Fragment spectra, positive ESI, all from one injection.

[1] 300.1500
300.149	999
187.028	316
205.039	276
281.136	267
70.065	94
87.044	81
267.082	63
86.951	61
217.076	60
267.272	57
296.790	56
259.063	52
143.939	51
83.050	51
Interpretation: Low-mass fragments fit 87.044 C4H7O2+, 83.050 C5H7O+, 70.065 C4H8N+. Often a marker: 70.065 (proline immonium); isomers are possible. tR 0.9 min.

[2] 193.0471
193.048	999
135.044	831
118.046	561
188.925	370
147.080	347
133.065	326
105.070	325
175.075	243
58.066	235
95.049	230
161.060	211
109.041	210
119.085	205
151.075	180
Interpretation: Best ion formula, uncertain: C8H10NaO4+. tR 0.9 min.

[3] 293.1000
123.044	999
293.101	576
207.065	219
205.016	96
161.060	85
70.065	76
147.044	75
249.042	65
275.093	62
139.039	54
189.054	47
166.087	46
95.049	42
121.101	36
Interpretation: Low-mass fragments fit 139.039 C7H7O3+, 123.044 C7H7O2+, 70.065 C4H8N+. Ranked ion formulas (unconfirmed): C13H18NaO6+ (69% of fragment height). tR 0.9 min.

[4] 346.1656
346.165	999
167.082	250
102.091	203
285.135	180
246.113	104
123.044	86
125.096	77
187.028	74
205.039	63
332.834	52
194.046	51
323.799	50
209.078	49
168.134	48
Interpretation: Low-mass fragments fit 167.082 C8H11N2O2+, 123.044 C7H7O2+, 102.091 C5H12NO+. tR 0.9 min.

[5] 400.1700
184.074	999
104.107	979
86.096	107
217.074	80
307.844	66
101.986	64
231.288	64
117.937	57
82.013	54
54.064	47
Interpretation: Low-mass fragments fit 104.107 C5H14NO+, 86.096 C5H12N+. Often a marker: 104.107 (choline); isomers are possible. tR 0.9 min.

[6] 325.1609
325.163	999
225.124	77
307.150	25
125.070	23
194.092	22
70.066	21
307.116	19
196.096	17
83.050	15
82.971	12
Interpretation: Precursor loses H2O to 307.150. Low-mass fragments fit 83.050 C5H7O+, 70.066 C4H8N+. Often a marker: 70.066 (proline immonium); isomers are possible. Ranked ion formulas (unconfirmed): C12H25N2O8+ (51% of fragment height). tR 1.0 min.

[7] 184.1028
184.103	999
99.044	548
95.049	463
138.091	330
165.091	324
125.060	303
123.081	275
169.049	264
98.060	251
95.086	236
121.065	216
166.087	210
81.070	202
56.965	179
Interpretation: No confident match or formula. tR 1.0 min.

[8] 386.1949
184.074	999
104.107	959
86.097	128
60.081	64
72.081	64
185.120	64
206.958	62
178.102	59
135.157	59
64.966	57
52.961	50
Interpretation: Ion C15H33NO8P+, likely [M+H]+ of C15H32NO8P; structure open. Class: Glycerophospholipids. tR 1.0 min.
Fragment ions: m/z 184.074 C5H15NO4P+ | m/z 104.107 C5H14NO+ | m/z 86.097 C5H12N+ | m/z 72.081 C4H10N+ | m/z 60.081 C3H10N+

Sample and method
Organism or sample type: Homo sapiens
Acquired on: Q Exactive
Preparation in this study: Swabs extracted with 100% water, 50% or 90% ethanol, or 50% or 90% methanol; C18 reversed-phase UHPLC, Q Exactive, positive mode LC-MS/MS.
Swab type: S3
Material: feces
Extract: 90% methanol
Method: C18 RP-UHPLC Q Exactive positive
Dataset: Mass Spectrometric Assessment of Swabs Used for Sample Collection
Tags: Swab, metabolomics, GNPS, feces
